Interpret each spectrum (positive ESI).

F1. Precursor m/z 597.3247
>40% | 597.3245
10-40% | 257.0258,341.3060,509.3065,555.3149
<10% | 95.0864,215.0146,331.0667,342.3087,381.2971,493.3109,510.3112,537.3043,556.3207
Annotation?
Ion C29H50NaO11+, likely [M+Na]+ of C29H50O11; structure open. It comes off at 9.1 min.
Peak formulas, by exact mass: m/z 257.0258 C8H10NaO8+; m/z 331.0667 C13H15O10+; m/z 493.3109 C26H46NaO7+; m/z 509.3065 C26H46NaO8+ loss of C3H4O3; m/z 597.3245 C29H50NaO11+ precursor
Chance of each structure for C29H50O11 [M+Na]+: CCCCCCCCCCCCCCCCCC(=O)OCC(O)COC(=O)C(OC(C)=O)C(OC(C)=O)C(=O)O, p=0.27; CCCCCCCCCCCCCCCCCC(=O)OCC(O)COC(=O)C(OC(C)=O)C(OCC=O)C(=O)O, p=0.10; CCCCCCCCCCCCCCCCCC(=O)OCC(CO)OC(=O)C(OC(C)=O)C(OC(C)=O)C(=O)O, p=0.06; not listed, p=0.57

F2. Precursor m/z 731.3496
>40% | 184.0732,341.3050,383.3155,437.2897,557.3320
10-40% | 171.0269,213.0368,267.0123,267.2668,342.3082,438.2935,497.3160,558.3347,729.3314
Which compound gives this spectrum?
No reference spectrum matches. No confident formula. It comes off at 8.7 min.

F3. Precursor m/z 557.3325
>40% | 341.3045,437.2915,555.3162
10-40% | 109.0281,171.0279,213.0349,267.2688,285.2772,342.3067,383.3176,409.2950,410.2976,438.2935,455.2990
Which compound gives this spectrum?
Ion C29H49O10+, likely [M+H]+ of C29H48O10; structure open. It comes off at 8.9 min.

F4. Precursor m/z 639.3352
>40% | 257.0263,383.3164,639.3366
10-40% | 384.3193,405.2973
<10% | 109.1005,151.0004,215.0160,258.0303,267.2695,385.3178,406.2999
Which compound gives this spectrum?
Tentatively CCCCCCCCCCCCCCCCCC(=O)OCC(COC(=O)C(OC(C)=O)C(OC(C)=O)C(=O)O)OC(C)=O or a related isomer (C31H52O12, [M+Na]+). It comes off at 9.5 min.
Peak formulas, by exact mass: m/z 109.1005 C8H13+; m/z 151.0004 C5H4NaO4+; m/z 215.0160 C6H8NaO7+; m/z 257.0263 C8H10NaO8+; m/z 383.3164 C23H43O4+; m/z 639.3366 C31H52NaO12+ precursor
Chance of each structure for C31H52O12 [M+Na]+: CCCCCCCCCCCCCCCCCC(=O)OCC(COC(=O)C(OC(C)=O)C(OC(C)=O)C(=O)O)OC(C)=O, p=0.63; CCCCCCCCCCCCCCCCCC(=O)OCC(COC(C)=O)OC(=O)C(OC(C)=O)C(OC(C)=O)C(=O)O (in silico), p=0.03; not listed, p=0.34

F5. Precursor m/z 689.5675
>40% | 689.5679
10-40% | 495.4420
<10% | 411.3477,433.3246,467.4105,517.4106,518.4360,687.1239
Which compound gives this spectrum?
Ion formula probably C41H78NaO6+. It comes off at 11.7 min.

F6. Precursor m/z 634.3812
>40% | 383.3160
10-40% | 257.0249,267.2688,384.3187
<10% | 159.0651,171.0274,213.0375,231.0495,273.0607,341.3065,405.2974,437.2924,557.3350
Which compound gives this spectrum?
Ion C31H56NO12+, likely [M+NH4]+ of C31H52O12; structure open. It comes off at 9.5 min.
Peak formulas, by exact mass: m/z 159.0651 C7H11O4+; m/z 171.0274 C7H7O5+; m/z 231.0495 C9H11O7+; m/z 267.2688 C18H35O+; m/z 273.0607 C11H13O8+; m/z 383.3160 C23H43O4+; m/z 405.2974 C25H41O4+
Chance of each structure for C31H52O12 [M+NH4]+: CCCCCCCCCCCCCCCCCC(=O)OCC(COC(=O)C(OC(C)=O)C(OC(C)=O)C(=O)O)OC(C)=O, p=0.45; CCCCCCCCCCCCCCCCCC(=O)OCC(COC(C)=O)OC(=O)C(OC(C)=O)C(OC(C)=O)C(=O)O (in silico), p=0.03; not listed, p=0.52

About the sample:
Source given for the study: food metagenome
Acquired on: maXis
Preparation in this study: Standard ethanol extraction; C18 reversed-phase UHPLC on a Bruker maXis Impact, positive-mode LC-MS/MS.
Material: steak crostini bread
Method: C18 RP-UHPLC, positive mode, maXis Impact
Extract: ethanol
Dataset: GFOP - Food - Plate10 complex condiments
Keywords: Global FoodOmics, GFOP, food, complex, condiment, metabolome
Repository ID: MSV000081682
